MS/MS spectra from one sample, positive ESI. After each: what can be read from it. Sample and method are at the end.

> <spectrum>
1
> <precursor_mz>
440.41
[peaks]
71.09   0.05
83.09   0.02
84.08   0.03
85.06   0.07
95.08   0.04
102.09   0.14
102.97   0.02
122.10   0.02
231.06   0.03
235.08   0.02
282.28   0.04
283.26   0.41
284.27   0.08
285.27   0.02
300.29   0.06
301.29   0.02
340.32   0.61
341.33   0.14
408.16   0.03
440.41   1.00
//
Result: C27H54NO3+; most likely C27H53NO3 as [M+H]+. No structure assigned. Retention time: 4.0 min.
Candidates for C27H53NO3 [M+H]+, with the chance of each: CCCCCCCCCCCCCCCC(=O)OCCN1C(C)(C)CC(O)CC1(C)C (in silico), p=20%; something else, p=80%

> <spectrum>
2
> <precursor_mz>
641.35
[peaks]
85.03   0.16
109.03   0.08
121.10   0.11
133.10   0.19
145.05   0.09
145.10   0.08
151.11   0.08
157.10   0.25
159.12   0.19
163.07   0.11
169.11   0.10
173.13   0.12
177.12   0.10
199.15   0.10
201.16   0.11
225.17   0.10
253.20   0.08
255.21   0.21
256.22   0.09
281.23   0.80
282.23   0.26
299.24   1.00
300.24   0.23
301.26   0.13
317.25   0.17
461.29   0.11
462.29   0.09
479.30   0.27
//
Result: Best ion formula, uncertain: C33H53O12+. Retention time: 2.8 min.

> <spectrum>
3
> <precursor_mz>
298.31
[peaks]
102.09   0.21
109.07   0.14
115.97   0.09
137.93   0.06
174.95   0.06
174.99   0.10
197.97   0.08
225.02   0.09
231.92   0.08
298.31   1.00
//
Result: Best ion formula, uncertain: C19H40NO+. A better scan would help confirm this. Retention time: 5.0 min.

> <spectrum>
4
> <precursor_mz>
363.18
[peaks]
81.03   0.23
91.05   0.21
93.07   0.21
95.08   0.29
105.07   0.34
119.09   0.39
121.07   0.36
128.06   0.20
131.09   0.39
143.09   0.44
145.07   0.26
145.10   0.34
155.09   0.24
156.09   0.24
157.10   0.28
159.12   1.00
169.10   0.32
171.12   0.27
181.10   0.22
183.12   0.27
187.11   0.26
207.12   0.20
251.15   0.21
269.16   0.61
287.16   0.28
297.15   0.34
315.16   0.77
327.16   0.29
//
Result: C20H27O6+; most likely C20H26O6 as [M+H]+. No structure assigned. Retention time: 2.9 min.
Candidates for C20H26O6 [M+H]+, with the chance of each: CC1CC(O)C23COC2(CO)CCCC3C12CC(c1ccoc1)OC2=O, p=25%; Teukotschyn, CC1CC(O)C23COC(O)C2CCCC3C12CC(c1ccoc1)OC2=O, p=24%; CC1CC2OCC3(O)CCCC(C14CC(c1ccoc1)OC4=O)C23CO (in silico), p=3%; something else, p=48%

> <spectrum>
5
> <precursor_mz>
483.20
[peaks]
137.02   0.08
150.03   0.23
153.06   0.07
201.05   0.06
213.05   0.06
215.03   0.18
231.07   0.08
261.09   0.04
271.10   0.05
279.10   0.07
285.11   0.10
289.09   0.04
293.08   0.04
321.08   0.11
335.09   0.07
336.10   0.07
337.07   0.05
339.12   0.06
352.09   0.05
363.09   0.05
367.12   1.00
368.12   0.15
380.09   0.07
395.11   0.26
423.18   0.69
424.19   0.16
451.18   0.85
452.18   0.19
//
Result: Best ion formula, uncertain: C27H31O8+. Retention time: 4.0 min.

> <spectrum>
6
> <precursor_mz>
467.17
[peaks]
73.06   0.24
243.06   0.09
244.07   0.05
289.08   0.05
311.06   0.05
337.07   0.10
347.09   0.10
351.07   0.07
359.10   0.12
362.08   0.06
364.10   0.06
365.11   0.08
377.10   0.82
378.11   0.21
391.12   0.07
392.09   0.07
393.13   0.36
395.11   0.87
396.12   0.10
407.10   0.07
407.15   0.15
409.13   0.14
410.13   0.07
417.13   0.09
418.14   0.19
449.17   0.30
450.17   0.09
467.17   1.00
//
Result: Best ion formula, uncertain: C26H27O8+. Retention time: 3.2 min.

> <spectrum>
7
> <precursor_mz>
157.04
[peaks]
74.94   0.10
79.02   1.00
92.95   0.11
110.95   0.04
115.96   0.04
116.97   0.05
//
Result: The ion is C4H13O2S2+. A better scan would help confirm this. Retention time: 6.2 min.

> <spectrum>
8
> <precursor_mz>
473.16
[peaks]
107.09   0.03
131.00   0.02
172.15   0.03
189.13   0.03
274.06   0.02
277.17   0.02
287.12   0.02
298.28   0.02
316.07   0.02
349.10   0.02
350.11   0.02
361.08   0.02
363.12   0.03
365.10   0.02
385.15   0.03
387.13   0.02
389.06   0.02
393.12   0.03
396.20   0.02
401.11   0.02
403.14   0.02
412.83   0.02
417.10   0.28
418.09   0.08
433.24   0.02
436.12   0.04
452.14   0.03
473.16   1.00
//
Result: C26H26NaO7+; most likely C26H26O7 as [M+Na]+. No structure assigned. Likely class: Isoflavonoids. Another ion of the same compound would help confirm this. Retention time: 4.2 min.

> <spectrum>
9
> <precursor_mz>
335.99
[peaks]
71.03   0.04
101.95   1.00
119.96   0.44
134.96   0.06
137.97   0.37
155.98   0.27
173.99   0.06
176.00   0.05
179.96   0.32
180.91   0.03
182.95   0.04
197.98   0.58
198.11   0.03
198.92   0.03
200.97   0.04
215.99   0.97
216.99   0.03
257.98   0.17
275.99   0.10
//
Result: Likely inorganic or metal-containing ion. Retention time: 3.2 min.

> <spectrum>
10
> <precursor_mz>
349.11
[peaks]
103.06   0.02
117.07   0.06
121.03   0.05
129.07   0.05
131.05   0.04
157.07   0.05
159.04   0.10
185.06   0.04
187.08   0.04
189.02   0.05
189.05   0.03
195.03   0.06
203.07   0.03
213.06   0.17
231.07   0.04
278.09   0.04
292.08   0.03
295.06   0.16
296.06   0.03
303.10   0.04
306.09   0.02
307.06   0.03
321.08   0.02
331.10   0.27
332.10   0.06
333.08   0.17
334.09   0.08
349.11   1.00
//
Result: Best ion formula, uncertain: C21H17O5+. Retention time: 4.5 min.
Candidates, with the chance of each: CC1(C)C=Cc2cc3c(=O)c(-c4ccc(O)c(C=O)c4)coc3cc2O1 as [M+H]+, p=5%; Calopogoniumisoflavone B, CC1(C)C=Cc2c(ccc3c(=O)c(-c4ccc5c(c4)OCO5)coc23)O1 as [M+H]+, p=4%; Erythraddison a, CC1(C)C=Cc2c(c(CO)c3occ(-c4ccc(O)cc4)c(=O)c3c2O)O1 as [M+H-H2O]+, p=4%; something else, p=87%

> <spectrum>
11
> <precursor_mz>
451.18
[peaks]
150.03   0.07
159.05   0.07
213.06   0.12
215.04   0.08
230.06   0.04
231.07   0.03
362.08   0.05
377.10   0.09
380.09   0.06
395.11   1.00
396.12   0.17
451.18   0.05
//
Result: C26H27O7+; most likely C26H26O7 as [M+H]+. No structure assigned. Likely class: Isoflavonoids. Retention time: 4.2 min.

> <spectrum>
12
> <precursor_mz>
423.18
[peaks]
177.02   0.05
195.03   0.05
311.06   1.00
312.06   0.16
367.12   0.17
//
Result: Likely 8-prenylluteone, CC(C)=CCc1c(O)c(CC=C(C)C)c2occ(-c3ccc(O)cc3O)c(=O)c2c1O or a close isomer (C25H26O6, [M+H]+). Likely class: Isoflavonoids. Retention time: 3.9 min.
Candidates for C25H26O6 [M+H]+, with the chance of each: 8-prenylluteone, CC(C)=CCc1c(O)c(CC=C(C)C)c2occ(-c3ccc(O)cc3O)c(=O)c2c1O, p=26%; CC(C)=CCc1c(O)c(CC=C(C)C)c2occ(-c3ccc(O)c(O)c3)c(=O)c2c1O, p=4%; something else, p=70%

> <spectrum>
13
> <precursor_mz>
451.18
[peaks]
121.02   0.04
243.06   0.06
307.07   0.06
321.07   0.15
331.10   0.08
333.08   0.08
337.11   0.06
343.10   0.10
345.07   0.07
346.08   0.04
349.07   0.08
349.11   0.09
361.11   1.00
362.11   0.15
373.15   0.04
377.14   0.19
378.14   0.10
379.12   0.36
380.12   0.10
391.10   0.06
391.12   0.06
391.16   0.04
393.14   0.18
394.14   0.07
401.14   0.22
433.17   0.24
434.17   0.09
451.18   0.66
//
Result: Best ion formula, uncertain: C26H27O7+. Retention time: 3.3 min.
Candidates for C26H26O7 [M+H]+, with the chance of each: COc1ccc(-c2coc3c4c(c(CC5OC5(C)C)c(O)c3c2=O)OC(C)(C)C=C4)cc1O, p=5%; COc1ccc(-c2coc3c4c(c(C5CC(C)(C)O5)c(O)c3c2=O)OC(C)(C)C=C4)cc1O, p=4%; COc1cc(-c2coc3c4c(c(C5CC(C)(C)O5)c(O)c3c2=O)OC(C)(C)C=C4)ccc1O, p=3%; something else, p=88%

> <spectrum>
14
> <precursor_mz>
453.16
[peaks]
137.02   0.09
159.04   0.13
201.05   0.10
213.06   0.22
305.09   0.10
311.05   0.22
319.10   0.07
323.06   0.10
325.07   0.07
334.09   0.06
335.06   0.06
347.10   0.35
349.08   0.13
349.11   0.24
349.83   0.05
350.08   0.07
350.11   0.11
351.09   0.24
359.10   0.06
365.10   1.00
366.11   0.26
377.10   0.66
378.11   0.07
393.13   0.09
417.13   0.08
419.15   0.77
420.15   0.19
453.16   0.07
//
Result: Best ion formula, uncertain: C25H25O8+. Retention time: 3.6 min.

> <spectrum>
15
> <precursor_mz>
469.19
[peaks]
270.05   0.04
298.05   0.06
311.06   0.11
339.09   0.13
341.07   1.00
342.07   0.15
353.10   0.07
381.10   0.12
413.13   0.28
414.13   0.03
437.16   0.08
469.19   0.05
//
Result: Best ion formula, uncertain: C26H29O8+. Retention time: 3.7 min.

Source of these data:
Mass spectrometer: Maxis II HD Bruker q-TOF
Run type: standard
Project: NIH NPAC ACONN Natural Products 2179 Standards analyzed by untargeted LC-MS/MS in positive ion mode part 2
